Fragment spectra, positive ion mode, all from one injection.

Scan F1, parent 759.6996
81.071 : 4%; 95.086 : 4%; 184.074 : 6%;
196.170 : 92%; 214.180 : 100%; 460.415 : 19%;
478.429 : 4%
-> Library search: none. Formula candidates: C48H91N2O4+ (score 0.20, explains 81%). Retention 6.1 min.

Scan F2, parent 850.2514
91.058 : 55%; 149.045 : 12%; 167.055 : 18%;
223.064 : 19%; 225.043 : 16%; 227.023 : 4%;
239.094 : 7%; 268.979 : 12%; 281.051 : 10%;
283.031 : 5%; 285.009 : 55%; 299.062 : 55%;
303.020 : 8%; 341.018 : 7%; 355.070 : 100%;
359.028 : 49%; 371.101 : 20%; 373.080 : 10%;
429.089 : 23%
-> Reads as siloxane background ion. Retention 6.1 min.

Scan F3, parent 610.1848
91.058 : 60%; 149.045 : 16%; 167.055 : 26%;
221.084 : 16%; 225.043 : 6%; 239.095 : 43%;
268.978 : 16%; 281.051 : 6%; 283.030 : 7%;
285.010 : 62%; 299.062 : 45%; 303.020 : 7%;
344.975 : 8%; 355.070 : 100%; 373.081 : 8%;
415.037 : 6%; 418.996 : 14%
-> Reads as siloxane background ion. Retention 6.1 min.

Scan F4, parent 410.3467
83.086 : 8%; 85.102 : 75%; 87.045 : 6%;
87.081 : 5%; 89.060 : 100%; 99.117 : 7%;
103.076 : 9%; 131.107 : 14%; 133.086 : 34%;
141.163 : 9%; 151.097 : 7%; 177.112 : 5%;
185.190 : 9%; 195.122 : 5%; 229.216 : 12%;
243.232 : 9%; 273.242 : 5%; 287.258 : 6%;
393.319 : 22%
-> Tentatively 2-[2-[2-[2-(2-undecoxyethoxy)ethoxy]ethoxy]ethoxy]ethanol, CCCCCCCCCCCOCCOCCOCCOCCOCCO or a related isomer (C21H44O6, [M+NH4]+). Likely class: Organooxygen compounds. Retention 6.1 min.
Peaks: 83.086: C6H11+; 85.102: C6H13+; 87.045: C4H7O2+; 87.081: C5H11O+; 99.117: C7H15+; 103.076: C5H11O2+; 131.107: C7H15O2+; 141.163: C10H21+; 151.097: C6H15O4+; 185.190: C12H25O+; 195.122: C8H19O5+

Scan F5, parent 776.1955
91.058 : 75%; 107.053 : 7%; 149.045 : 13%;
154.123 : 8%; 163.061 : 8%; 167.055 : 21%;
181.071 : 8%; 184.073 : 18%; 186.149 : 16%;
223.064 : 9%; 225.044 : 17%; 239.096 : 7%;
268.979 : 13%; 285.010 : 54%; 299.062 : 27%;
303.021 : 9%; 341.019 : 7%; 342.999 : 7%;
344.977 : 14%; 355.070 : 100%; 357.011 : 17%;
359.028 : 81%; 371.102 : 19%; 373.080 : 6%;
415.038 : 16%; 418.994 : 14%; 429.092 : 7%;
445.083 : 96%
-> Reads as siloxane background ion. Retention 6.1 min.

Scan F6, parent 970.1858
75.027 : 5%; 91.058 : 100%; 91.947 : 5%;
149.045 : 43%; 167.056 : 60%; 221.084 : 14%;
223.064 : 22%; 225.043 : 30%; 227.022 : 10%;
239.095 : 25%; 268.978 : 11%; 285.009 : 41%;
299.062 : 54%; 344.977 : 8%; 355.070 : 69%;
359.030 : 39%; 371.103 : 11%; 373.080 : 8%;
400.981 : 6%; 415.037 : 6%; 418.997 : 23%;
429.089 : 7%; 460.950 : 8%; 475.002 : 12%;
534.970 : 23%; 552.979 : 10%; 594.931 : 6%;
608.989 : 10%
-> Reads as siloxane background ion. Retention 6.1 min.

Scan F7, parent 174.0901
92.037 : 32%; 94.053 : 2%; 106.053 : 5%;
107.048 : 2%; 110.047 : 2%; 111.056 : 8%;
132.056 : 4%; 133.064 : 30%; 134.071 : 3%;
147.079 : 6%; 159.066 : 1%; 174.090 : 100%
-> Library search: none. No formula scored well. Precursor loses HCN to 147.079. Low-mass fragments fit 134.071 C7H8N3+, 132.056 C7H6N3+. Retention 6.1 min.

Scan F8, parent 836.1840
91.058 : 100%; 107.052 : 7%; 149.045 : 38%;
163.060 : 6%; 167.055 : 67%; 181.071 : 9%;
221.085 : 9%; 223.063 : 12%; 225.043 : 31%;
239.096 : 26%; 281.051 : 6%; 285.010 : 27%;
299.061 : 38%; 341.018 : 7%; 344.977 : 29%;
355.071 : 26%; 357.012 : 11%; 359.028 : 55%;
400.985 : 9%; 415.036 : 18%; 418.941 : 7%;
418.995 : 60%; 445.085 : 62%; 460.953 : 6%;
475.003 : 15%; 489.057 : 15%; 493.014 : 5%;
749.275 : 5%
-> Reads as siloxane background ion. Retention 6.1 min.

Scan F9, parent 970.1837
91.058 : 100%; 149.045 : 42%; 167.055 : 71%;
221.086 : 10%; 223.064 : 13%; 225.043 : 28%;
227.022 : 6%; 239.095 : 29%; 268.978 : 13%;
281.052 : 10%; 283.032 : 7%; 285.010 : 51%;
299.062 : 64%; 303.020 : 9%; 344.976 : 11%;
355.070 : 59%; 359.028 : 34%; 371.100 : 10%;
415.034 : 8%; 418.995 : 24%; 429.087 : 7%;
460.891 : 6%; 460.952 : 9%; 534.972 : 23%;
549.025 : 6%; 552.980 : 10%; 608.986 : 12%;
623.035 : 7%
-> Reads as siloxane background ion. Retention 6.1 min.

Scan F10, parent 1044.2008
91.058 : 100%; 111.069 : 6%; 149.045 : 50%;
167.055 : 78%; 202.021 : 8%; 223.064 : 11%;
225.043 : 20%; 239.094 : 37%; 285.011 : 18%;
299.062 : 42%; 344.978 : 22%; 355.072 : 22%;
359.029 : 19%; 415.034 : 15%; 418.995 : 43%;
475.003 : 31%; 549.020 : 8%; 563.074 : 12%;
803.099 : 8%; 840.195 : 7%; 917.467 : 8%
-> Reads as siloxane background ion. Retention 6.1 min.

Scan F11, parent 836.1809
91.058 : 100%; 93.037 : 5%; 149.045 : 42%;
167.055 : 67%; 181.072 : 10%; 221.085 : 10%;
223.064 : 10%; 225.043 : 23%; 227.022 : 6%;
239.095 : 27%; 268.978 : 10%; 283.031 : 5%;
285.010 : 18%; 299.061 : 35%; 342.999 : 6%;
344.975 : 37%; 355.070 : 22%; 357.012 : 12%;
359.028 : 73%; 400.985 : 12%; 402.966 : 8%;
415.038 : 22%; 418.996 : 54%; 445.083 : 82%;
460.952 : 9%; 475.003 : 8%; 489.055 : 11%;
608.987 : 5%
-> Reads as siloxane background ion. Retention 6.1 min.

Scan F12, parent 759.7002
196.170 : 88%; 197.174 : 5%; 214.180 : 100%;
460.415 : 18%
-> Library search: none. Formula candidates: C48H91N2O4+ (score 0.10, explains 69%). Retention 6.2 min.

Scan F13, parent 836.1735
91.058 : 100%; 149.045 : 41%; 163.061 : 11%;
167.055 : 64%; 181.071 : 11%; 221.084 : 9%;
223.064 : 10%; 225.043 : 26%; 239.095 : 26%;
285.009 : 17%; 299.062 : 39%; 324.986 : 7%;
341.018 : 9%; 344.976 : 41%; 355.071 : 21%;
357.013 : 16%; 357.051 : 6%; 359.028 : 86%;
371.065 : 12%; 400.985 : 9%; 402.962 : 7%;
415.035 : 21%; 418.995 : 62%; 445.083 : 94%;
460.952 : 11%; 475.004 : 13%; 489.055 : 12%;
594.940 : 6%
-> Reads as siloxane background ion. Retention 6.2 min.

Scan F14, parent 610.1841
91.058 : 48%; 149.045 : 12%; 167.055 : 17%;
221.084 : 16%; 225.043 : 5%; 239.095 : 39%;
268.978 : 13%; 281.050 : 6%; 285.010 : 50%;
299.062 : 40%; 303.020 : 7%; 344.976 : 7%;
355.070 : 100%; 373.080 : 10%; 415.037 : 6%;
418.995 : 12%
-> Reads as siloxane background ion. Retention 6.2 min.

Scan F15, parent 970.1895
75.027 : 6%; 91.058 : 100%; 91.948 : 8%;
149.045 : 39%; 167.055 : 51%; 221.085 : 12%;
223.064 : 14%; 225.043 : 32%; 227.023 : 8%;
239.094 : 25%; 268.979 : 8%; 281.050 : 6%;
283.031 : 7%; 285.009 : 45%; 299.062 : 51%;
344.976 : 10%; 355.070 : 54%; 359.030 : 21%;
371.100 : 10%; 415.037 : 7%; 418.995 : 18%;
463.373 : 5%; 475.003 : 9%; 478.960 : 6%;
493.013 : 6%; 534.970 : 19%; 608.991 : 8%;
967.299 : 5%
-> Reads as siloxane background ion. Retention 6.2 min.

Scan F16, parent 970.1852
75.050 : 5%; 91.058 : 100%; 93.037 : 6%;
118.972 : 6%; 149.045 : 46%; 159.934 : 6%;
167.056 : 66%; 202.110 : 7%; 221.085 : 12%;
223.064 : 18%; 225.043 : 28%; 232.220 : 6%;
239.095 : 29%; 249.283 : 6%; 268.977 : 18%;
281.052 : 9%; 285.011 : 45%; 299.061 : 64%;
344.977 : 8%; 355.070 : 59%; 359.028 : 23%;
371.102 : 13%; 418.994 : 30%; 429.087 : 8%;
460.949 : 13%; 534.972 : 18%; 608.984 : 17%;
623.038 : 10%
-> Reads as siloxane background ion. Retention 6.2 min.

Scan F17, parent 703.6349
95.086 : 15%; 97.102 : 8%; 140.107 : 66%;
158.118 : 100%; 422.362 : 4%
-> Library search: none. Formula candidates: C44H83N2O4+ (score 0.72, explains 89%). Top candidate: [M+H]+ of C44H82N2O4. Assuming C44H83N2O4+: assigned ions: 422.362 C26H48NO3+, 158.118 C8H16NO2+, 140.107 C8H14NO+, 97.102 C7H13+, 95.086 C7H11+. Retention 6.2 min.

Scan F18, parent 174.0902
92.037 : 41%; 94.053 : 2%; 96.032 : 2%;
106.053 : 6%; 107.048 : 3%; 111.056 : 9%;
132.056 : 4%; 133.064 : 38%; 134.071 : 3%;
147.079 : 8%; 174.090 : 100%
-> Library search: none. No formula scored well. Precursor loses HCN to 147.079. Low-mass fragments fit 134.071 C7H8N3+, 132.056 C7H6N3+. Retention 6.3 min.

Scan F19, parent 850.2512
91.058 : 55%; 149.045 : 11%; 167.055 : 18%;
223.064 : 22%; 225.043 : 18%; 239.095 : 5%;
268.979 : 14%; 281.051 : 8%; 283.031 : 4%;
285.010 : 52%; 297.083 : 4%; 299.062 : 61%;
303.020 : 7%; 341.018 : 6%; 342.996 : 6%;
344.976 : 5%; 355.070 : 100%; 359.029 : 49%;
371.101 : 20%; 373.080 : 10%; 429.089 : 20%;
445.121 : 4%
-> Reads as siloxane background ion. Retention 6.3 min.

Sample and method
MS platform: Q Exactive
Preparation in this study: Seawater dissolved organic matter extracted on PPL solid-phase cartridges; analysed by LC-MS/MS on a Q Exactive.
Run type: pooled QC
Title: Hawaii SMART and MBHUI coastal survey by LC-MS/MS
Keywords: DOM, Hawaii, Non-targeted LC-MS/MS
Accession: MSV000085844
